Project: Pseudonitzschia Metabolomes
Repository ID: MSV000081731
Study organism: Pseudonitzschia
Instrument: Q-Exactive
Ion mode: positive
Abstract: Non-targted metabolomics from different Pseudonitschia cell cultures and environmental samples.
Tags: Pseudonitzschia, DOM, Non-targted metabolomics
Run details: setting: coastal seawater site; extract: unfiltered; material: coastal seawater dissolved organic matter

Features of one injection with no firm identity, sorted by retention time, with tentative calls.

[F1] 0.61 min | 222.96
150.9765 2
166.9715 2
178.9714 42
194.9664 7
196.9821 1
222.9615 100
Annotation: Reads as inorganic or metal-containing ion.

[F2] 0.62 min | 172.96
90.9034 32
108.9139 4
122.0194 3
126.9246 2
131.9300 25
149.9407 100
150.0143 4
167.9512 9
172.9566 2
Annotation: Reads as inorganic or metal-containing ion.

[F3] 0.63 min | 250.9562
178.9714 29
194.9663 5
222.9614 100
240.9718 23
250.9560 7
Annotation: Reads as inorganic or metal-containing ion.

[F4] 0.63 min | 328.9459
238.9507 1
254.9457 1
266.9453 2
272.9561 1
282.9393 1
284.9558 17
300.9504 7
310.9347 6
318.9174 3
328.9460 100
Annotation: Reads as inorganic or metal-containing ion.

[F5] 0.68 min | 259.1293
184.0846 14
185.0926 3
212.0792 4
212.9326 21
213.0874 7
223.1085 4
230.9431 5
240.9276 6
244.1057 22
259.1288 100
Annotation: Formula: undetermined. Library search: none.

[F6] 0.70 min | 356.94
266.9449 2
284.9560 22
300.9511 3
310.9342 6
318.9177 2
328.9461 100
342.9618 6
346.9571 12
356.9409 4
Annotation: Reads as inorganic or metal-containing ion.

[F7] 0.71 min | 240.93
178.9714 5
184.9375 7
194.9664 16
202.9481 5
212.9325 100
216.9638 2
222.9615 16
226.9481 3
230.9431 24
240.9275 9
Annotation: Reads as inorganic or metal-containing ion.

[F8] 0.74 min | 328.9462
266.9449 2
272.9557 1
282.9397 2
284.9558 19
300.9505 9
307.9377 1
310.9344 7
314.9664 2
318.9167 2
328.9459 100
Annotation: Reads as inorganic or metal-containing ion.

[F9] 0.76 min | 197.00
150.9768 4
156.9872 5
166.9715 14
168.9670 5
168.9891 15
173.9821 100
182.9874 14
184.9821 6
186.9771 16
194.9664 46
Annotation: Reads as inorganic or metal-containing ion.

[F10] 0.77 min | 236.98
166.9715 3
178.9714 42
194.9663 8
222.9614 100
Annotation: Reads as inorganic or metal-containing ion.

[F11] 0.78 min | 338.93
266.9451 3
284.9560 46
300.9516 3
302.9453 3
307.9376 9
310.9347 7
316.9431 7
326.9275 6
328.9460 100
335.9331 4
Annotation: Reads as inorganic or metal-containing ion.

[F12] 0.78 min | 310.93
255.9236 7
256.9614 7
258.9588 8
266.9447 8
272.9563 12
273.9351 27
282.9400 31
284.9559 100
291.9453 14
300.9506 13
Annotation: Reads as inorganic or metal-containing ion.

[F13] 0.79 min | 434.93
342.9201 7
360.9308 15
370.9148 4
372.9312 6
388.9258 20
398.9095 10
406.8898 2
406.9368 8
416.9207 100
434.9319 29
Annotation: Reads as inorganic or metal-containing ion.

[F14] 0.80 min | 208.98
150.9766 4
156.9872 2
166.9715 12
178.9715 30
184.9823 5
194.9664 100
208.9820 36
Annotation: Reads as inorganic or metal-containing ion.

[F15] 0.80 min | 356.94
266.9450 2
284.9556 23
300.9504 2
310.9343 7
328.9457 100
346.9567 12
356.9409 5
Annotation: Reads as inorganic or metal-containing ion.

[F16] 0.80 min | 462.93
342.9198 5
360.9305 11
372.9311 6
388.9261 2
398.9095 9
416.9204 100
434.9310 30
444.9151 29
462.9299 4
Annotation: Reads as inorganic or metal-containing ion.

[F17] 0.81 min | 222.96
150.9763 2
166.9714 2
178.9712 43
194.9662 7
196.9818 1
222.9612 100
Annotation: Reads as inorganic or metal-containing ion.

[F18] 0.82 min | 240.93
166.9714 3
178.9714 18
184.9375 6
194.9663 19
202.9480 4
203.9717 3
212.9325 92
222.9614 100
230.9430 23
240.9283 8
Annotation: Reads as inorganic or metal-containing ion.

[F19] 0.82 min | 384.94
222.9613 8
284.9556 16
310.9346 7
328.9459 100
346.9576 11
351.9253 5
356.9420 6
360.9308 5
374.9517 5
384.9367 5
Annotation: Reads as inorganic or metal-containing ion.

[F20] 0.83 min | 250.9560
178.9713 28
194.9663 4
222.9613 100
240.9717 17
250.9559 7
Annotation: Reads as inorganic or metal-containing ion.

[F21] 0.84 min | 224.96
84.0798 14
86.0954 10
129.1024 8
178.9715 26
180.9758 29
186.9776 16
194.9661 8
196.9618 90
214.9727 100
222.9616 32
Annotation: Reads as inorganic or metal-containing ion.

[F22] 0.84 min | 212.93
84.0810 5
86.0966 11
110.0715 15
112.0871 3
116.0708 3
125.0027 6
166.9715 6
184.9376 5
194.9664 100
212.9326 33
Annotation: Reads as inorganic or metal-containing ion. A better scan would help confirm this.

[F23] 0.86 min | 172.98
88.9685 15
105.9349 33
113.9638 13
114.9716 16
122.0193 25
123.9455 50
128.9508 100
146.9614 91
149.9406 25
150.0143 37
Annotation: Reads as inorganic or metal-containing ion.

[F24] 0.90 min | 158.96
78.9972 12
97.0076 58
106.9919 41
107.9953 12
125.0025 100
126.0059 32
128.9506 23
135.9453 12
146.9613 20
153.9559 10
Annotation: Reads as inorganic or metal-containing ion. A better scan would help confirm this.

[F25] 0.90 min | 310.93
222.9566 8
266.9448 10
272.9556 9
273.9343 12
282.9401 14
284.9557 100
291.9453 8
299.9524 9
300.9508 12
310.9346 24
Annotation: Reads as inorganic or metal-containing ion.

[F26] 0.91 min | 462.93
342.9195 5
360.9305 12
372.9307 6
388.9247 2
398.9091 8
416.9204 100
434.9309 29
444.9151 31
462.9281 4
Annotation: Reads as inorganic or metal-containing ion.

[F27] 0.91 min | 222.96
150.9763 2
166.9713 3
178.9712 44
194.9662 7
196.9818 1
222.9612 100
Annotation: Reads as inorganic or metal-containing ion.

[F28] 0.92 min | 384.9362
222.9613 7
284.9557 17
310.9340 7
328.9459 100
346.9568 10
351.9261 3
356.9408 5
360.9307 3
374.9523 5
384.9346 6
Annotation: Reads as inorganic or metal-containing ion.

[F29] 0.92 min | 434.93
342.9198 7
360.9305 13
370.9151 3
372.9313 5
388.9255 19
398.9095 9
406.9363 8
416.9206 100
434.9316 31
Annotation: Reads as inorganic or metal-containing ion.

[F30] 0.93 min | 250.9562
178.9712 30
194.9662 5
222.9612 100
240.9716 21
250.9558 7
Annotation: Reads as inorganic or metal-containing ion.

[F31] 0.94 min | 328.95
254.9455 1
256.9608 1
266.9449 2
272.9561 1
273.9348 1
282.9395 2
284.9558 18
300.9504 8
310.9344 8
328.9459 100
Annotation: Reads as inorganic or metal-containing ion.

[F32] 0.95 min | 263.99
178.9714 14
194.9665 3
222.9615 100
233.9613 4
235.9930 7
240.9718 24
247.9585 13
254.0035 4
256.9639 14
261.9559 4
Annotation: Reads as inorganic or metal-containing ion.

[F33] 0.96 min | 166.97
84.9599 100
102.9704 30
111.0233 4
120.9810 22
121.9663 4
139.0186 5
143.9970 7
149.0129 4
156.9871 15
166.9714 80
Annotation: Reads as inorganic or metal-containing ion.

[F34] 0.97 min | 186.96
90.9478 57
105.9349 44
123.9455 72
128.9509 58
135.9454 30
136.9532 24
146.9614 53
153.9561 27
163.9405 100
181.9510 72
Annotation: Reads as inorganic or metal-containing ion.
